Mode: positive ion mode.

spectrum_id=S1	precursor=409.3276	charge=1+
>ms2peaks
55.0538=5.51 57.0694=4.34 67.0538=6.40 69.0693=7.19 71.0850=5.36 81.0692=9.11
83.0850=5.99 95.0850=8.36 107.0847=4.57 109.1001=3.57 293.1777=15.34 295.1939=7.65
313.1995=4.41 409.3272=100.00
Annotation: Low-mass fragments fit 109.1001 C8H13+, 107.0847 C8H11+, 95.0850 C7H11+, 83.0850 C6H11+, 81.0692 C6H9+, 71.0850 C5H11+, 69.0693 C5H9+, 67.0538 C5H7+, 57.0694 C4H9+, 55.0538 C4H7+. RT = 815 s

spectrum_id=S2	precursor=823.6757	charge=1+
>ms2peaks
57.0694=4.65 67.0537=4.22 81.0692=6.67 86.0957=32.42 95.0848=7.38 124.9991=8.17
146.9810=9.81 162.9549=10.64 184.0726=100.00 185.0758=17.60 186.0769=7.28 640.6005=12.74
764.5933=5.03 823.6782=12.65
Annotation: Low-mass fragments fit 95.0848 C7H11+, 86.0957 C5H12N+, 81.0692 C6H9+. RT = 815 s

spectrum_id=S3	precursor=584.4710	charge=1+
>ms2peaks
89.0588=100.00(C4H9O2+) 90.0622=11.26 133.0848=58.20(C6H13O3+) 134.0881=11.43 177.1109=15.76(C8H17O4+) 178.1141=4.89
361.2307=17.76 371.2250=6.61(C16H35O9+) 372.2292=8.46
Annotation: [M+NH4]+ of C30H62O9; a weak lead is CCCCCCCCCCCCCCOCCOCCOCCOCCOCCOCCOCCOCCO or something close to it. Confidence 0.58. RT = 827 s.
Structure candidates for C30H62O9 [M+NH4]+, most likely first: CCCCCCCCCCCCCCOCCOCCOCCOCCOCCOCCOCCOCCO (0.58); other (0.42)

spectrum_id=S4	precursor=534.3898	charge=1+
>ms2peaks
60.0803=5.37(C3H10N+) 86.0957=15.26(C5H12N+) 104.1062=100.00(C5H14NO+) 124.9990=6.74(C2H6O4P+) 184.0725=21.46(C5H15NO4P+) 534.3910=12.87(C28H57NO6P+ (precursor))
Annotation: Probably LPC O-20:2, C28H56NO6P, as [M+H]+. Confidence 0.85. RT = 824 s

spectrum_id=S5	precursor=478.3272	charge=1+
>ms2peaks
57.0696=7.78(C4H9+) 71.0725=6.96 71.0851=5.49(C5H11+) 86.0959=91.60(C5H12N+) 124.9991=21.25(C2H6O4P+) 163.0147=32.69(C5H8O4P+)
181.0251=7.48(C5H10O5P+) 184.0725=8.89(C5H15NO4P+) 419.2538=18.69(C21H40O6P+ (loss of C3H9N)) 478.3267=100.00(C24H49NO6P+ (precursor))
Annotation: Tentatively the lipid LPC 16:0 (C24H50NO7P, [M+H-H2O]+). Confidence 0.56. RT = 827 s

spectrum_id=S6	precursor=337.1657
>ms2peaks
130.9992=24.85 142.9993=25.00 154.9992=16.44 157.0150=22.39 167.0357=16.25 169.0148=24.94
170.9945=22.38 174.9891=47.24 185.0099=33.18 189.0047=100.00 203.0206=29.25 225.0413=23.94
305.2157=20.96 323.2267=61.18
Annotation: Likely metal adduct ion. Confidence 0.88. RT = 829 s

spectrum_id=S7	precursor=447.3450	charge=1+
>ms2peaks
55.0536=16.19(C4H7+) 57.0692=14.12(C4H9+) 69.0691=27.98(C5H9+) 71.0847=13.54(C5H11+) 81.0690=24.89(C6H9+) 83.0846=16.30(C6H11+)
95.0844=24.68(C7H11+) 107.0845=13.57(C8H11+) 119.0843=14.92(C9H11+) 147.1157=13.76(C11H15+) 387.3242=14.90 411.3243=37.08
429.3347=28.27 447.3446=100.00(C28H47O4+ (precursor))
Annotation: Ion formula C28H47O4+; adduct and structure open. Confidence 0.97. RT = 827 s

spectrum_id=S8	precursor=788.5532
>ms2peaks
67.0537=10.20(C5H7+) 69.0330=9.19(C4H5O+) 69.0694=8.07(C5H9+) 79.0537=8.17(C6H7+) 81.0693=11.18(C6H9+) 86.0958=62.70(C5H12N+)
95.0849=11.02(C7H11+) 146.9809=100.00(C2H5NaO4P+) 184.0725=82.08 185.0757=20.74 186.0769=18.20 279.2672=18.64
605.4880=19.68 729.4794=23.49(C41H71NaO7P+ (loss of C3H9N))
Annotation: C44H80NNaO7P+; most likely C44H80NO7P as [M+Na]+. No structure assigned. Confidence 0.92. RT = 828 s

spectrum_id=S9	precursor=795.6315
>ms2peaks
57.0694=6.40(C4H9+) 67.0536=6.86(C5H7+) 71.0723=8.42 81.0692=9.79(C6H9+) 83.0848=4.68(C6H11+) 86.0957=66.99(C5H12N+)
95.0848=10.78(C7H11+) 109.1003=5.11(C8H13+) 146.9808=100.00(C2H5NaO4P+) 184.0723=6.49 590.5201=7.51 612.4857=8.05
612.5664=24.12 736.5516=11.54
Annotation: Tentative composition C44H89N2NaO6P+. Confidence 0.68. RT = 829 s

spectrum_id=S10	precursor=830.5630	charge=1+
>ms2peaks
57.0694=10.13(C4H9+) 71.0722=8.98 71.0848=8.06(C5H11+) 81.0690=7.38(C6H9+) 86.0955=57.81(C5H12N+) 87.0989=12.40
91.0533=7.43(C7H7+) 95.0845=7.58(C7H11+) 146.9805=100.00(C2H5NaO4P+) 147.9839=9.14 184.0720=29.64 648.5013=11.22
649.5044=47.02 773.4956=8.72
Annotation: Tentative composition C46H82NNaO8P+. Confidence 0.69. RT = 829 s

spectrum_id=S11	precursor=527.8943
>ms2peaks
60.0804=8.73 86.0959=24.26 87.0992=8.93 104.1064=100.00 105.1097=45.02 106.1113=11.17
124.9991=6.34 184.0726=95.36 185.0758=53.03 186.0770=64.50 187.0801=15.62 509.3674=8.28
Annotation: Low-mass fragments fit 104.1064 C5H14NO+, 86.0959 C5H12N+, 60.0804 C3H10N+. Commonly read as 104.1064 (choline), though other structures fit. RT = 819 s

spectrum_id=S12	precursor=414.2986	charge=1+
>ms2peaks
73.0461=55.93 76.0386=100.00(C2H6NO2+) 86.0957=32.99(C5H12N+) 91.0564=52.72 107.0846=34.63(C8H11+) 135.1162=33.82(C10H15+)
149.1315=34.41(C11H17+) 158.0801=33.15(C7H12NO3+) 161.1313=41.18(C12H17+) 215.1787=32.93(C16H23+) 321.2556=51.93(C24H33+ (loss of C2H7NO3)) 339.2663=60.75(C24H35O+ (loss of C2H5NO2))
344.9747=78.36 349.2017=49.52
Annotation: Likely Glycohyodeoxycholic acid, CC(CCC(=O)NCC(=O)O)C1CCC2C3CC(O)C4CC(O)CCC4(C)C3CCC12C or a close isomer (C26H43NO5, [M+H-2H2O]+). Likely class: Steroids and steroid derivatives. Confidence 0.74. RT = 827 s

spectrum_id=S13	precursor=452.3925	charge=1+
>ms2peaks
89.0588=100.00 133.0849=64.31 151.0954=6.27(C6H15O4+) 177.1110=11.21 239.1478=56.30(C10H23O6+)
Annotation: Likely CCCCCCCCCCCCCCOCCOCCOCCOCCOCCO or a close isomer (C24H50O6, [M+NH4]+). Likely class: Organooxygen compounds. Confidence 0.75. RT = 822 s.
Structure candidates for C24H50O6 [M+NH4]+, most likely first: CCCCCCCCCCCCCCOCCOCCOCCOCCOCCO (0.75); other (0.25)

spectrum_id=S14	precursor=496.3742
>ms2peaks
60.0803=5.87(C3H10N+) 86.0957=16.32(C5H12N+) 89.0589=18.51 104.1062=100.00(C5H14NO+) 124.9990=6.91(C2H6O4P+) 133.0850=11.04
184.0725=85.21(C5H15NO4P+) 283.1743=7.53
Annotation: Probably LPC O-17:0, C25H54NO6P, as [M+H]+. Confidence 0.77. RT = 825 s

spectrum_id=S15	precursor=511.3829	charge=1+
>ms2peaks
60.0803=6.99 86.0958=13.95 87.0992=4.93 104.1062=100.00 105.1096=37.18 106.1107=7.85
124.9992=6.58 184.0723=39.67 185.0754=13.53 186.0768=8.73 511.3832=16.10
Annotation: Low-mass fragments fit 104.1062 C5H14NO+, 86.0958 C5H12N+, 60.0803 C3H10N+. Commonly read as 104.1062 (choline), though other structures fit. RT = 817 s

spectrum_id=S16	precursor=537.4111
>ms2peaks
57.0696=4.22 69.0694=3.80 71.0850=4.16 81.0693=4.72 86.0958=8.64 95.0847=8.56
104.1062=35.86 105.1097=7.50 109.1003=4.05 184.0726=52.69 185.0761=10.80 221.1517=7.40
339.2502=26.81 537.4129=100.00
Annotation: Low-mass fragments fit 109.1003 C8H13+, 104.1062 C5H14NO+, 95.0847 C7H11+, 86.0958 C5H12N+, 81.0693 C6H9+, 71.0850 C5H11+, 69.0694 C5H9+, 57.0696 C4H9+. Commonly read as 104.1062 (choline), though other structures fit. RT = 816 s

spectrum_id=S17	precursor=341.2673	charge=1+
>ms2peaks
55.0538=9.27(C4H7+) 57.0331=19.57(C3H5O+) 57.0694=100.00(C4H9+) 67.0537=11.98(C5H7+) 69.0693=12.85(C5H9+) 71.0850=62.45(C5H11+)
81.0693=17.96(C6H9+) 83.0849=14.73(C6H11+) 85.1005=35.06(C6H13+) 95.0848=29.25(C7H11+) 97.1004=10.06(C7H13+) 109.1004=13.53(C8H13+)
123.1160=5.76(C9H15+) 341.2657=17.59(C20H37O4+ (precursor))
Annotation: Tentative composition C20H37O4+. This spectrum alone may not be enough to confirm it. Confidence 0.62. RT = 818 s

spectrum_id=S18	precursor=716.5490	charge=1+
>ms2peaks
87.0433=8.83(C4H7O2+) 89.0589=100.00(C4H9O2+) 133.0850=57.32(C6H13O3+) 177.1110=13.92(C8H17O4+) 184.0723=26.90(C9H12O4+•)
Annotation: [M+NH4]+ of C36H74O12; a weak lead is CCCCCCCCCCCCCCOCCOCCOCCOCCOCCOCCOCCOCCOCCOCCOCCO or something close to it. Likely class: Organooxygen compounds. Confidence 0.63. RT = 822 s.
Structure candidates for C36H74O12 [M+NH4]+, most likely first: CCCCCCCCCCCCCCOCCOCCOCCOCCOCCOCCOCCOCCOCCOCCOCCO (0.63); other (0.37)

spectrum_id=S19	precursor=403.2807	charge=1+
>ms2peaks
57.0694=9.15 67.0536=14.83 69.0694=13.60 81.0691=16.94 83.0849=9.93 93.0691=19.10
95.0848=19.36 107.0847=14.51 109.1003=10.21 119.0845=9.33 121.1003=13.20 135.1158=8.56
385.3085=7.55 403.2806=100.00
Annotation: Low-mass fragments fit 135.1158 C10H15+, 121.1003 C9H13+, 119.0845 C9H11+, 109.1003 C8H13+, 107.0847 C8H11+, 95.0848 C7H11+, 93.0691 C7H9+, 83.0849 C6H11+, 81.0691 C6H9+, 69.0694 C5H9+, 67.0536 C5H7+, 57.0694 C4H9+. RT = 815 s

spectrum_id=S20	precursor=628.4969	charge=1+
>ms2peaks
57.0695=10.39(C4H9+) 67.0536=9.53(C5H7+) 71.0848=10.42(C5H11+) 79.0537=6.42(C6H7+) 81.0694=8.86(C6H9+) 86.0959=5.53
87.0432=6.25(C4H7O2+) 89.0590=100.00(C4H9O2+) 90.0625=18.92 95.0849=9.67(C7H11+) 133.0849=60.35(C6H13O3+) 134.0883=15.31
177.1115=17.20(C8H17O4+) 184.0729=6.86
Annotation: C32H70NO10+; most likely C32H66O10 as [M+NH4]+. No structure assigned. Likely class: Organooxygen compounds. Confidence 0.75. RT = 826 s.
Structure candidates for C32H66O10 [M+NH4]+, most likely first: CCCCCCCCCCCCCCOCCOCCOCCOCCOCCOCCOCCOCCOCCO (0.28); CCCCCCCCCCCCC(C)OCCOCCOCCOCCOCCOCCOCCOCCOCCO (in silico) (0.04); other (0.68)

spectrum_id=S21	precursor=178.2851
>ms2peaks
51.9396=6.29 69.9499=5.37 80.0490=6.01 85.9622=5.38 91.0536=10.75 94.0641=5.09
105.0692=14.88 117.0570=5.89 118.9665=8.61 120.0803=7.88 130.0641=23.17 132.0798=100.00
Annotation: Not annotated. RT = 825 s

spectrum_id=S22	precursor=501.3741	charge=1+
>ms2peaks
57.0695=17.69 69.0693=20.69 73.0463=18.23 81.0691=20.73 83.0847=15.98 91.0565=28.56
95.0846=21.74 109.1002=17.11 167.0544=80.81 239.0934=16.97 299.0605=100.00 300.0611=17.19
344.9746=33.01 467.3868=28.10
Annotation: Likely siloxane background ion. Confidence 0.95. RT = 827 s

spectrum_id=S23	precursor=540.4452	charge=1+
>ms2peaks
89.0591=100.00 133.0851=67.58 177.1112=19.06 327.1997=28.78(C14H31O8+)
Annotation: [M+NH4]+ of C28H58O8; a weak lead is CCCCCCCCCCCCCCOCCOCCOCCOCCOCCOCCOCCO or something close to it. Confidence 0.61. RT = 821 s.
Structure candidates for C28H58O8 [M+NH4]+, most likely first: CCCCCCCCCCCCCCOCCOCCOCCOCCOCCOCCOCCO (0.61); other (0.39)

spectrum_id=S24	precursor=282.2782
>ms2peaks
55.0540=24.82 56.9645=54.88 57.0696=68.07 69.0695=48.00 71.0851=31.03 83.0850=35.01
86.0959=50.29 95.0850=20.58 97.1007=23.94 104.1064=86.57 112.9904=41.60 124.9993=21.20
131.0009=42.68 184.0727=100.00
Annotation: Low-mass fragments fit 104.1064 C5H14NO+, 97.1007 C7H13+, 95.0850 C7H11+, 86.0959 C5H12N+, 83.0850 C6H11+, 71.0851 C5H11+, 69.0695 C5H9+, 57.0696 C4H9+, 55.0540 C4H7+. Commonly read as 104.1064 (choline), though other structures fit. RT = 819 s

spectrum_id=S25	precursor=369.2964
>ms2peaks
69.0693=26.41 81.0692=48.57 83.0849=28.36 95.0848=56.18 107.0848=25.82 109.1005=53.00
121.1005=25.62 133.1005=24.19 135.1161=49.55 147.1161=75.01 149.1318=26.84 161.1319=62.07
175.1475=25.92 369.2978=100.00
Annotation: Low-mass fragments fit 149.1318 C11H17+, 147.1161 C11H15+, 135.1161 C10H15+, 133.1005 C10H13+, 121.1005 C9H13+, 109.1005 C8H13+, 107.0848 C8H11+, 95.0848 C7H11+, 83.0849 C6H11+, 81.0692 C6H9+, 69.0693 C5H9+. RT = 824 s

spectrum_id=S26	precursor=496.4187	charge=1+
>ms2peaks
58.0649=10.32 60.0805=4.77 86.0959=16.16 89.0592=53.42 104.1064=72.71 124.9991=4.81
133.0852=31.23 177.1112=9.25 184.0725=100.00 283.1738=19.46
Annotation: Low-mass fragments fit 133.0852 C6H13O3+, 104.1064 C5H14NO+, 89.0592 C4H9O2+, 86.0959 C5H12N+, 58.0649 C3H8N+. Commonly read as 133.0852 (polyethylene glycol unit), 104.1064 (choline), 89.0592 (polyethylene glycol unit), though other structures fit. RT = 822 s

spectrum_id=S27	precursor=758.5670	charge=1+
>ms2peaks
86.0957=11.38(C5H12N+) 89.0590=12.57 124.9990=6.51(C2H6O4P+) 133.0851=7.24 146.9809=4.06 184.0725=100.00(C5H15NO4P+)
185.0758=16.46 186.0771=6.76
Annotation: Tentatively the lipid PC 34:2 (C42H80NO8P, [M+H]+). Confidence 0.52. RT = 816 s

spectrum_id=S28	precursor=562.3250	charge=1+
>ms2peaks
86.0956=22.60(C5H12N+) 104.1062=100.00(C5H14NO+) 503.2518=13.07
Annotation: Tentatively the lipid LPC 18:0 (C26H54NO7P, [M+K]+). Confidence 0.56. RT = 819 s

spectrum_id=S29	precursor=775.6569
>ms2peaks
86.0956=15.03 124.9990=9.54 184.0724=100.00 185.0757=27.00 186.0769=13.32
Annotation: Tentatively the lipid SM 39:1;O2 (C44H89N2O6P, [M+H]+). What was isolated is the M+2 isotope of that ion. Confidence 0.61. RT = 828 s

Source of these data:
Organism: Homo sapiens
Acquired on: Orbitrap Fusion Lumos
Preparation in this study: Plasma protein precipitation with cold ethanol, reconstituted; Vanquish UPLC, Acquity HSS T3 C18 column, 350 uL/min, 45 C; Orbitrap Fusion Lumos, positive mode.
Study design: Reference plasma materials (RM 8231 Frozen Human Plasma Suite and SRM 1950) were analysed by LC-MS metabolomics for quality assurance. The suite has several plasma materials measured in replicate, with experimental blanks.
Extract: cold ethanol protein precipitation
Material: plasma (NIST RM 8231 suite)
Method: C18 HSS T3, positive mode
Group: suite 1 material B
Data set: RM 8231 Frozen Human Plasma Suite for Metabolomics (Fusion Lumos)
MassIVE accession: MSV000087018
